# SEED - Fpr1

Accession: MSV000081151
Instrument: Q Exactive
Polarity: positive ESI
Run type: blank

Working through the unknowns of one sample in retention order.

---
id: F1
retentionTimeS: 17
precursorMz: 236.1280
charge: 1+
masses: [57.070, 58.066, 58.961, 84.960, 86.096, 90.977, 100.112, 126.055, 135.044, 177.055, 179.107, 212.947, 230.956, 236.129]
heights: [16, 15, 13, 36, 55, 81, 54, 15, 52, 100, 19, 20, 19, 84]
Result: Tentative composition C13H18NO3+.
Annotated peaks: m/z 57.070 C4H9+; m/z 58.066 C3H8N+; m/z 86.096 C5H12N+; m/z 100.112 C6H14N+; m/z 126.055 C6H8NO2+; m/z 135.044 C8H7O2+; m/z 177.055 C10H9O3+ (loss of C3H9N); m/z 179.107 C11H15O2+ (loss of C2H3NO); m/z 236.129 precursor

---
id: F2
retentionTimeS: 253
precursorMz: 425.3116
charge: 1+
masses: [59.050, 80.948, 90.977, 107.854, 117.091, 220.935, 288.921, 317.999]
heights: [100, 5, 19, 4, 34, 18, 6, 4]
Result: Likely PPG (7), CC(O)COC(C)COC(C)COC(C)COC(C)COC(C)COC(C)CO (C21H44O8, [M+H]+). Class: Organooxygen compounds.
Annotated peaks: m/z 59.050 C3H7O+; m/z 117.091 C6H13O2+
Ranked candidates for C21H44O8 [M+H]+: PPG (7), CC(O)COC(C)COC(C)COC(C)COC(C)COC(C)COC(C)CO 73%; not listed 27%

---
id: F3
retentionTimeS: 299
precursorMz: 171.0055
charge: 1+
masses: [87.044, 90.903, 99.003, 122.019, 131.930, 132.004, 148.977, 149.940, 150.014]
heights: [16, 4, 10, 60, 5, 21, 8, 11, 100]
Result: Tentative composition C8H4NaO3+. Another ion of the same compound would help confirm this. Some main peaks are unassigned, so the spectrum may be mixed.

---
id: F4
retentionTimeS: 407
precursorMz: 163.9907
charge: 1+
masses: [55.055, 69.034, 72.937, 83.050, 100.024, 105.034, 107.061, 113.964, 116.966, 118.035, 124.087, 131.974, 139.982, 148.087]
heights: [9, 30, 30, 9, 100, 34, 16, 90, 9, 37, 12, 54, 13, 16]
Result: Likely iron adduct ion: FeC5H6N3+.
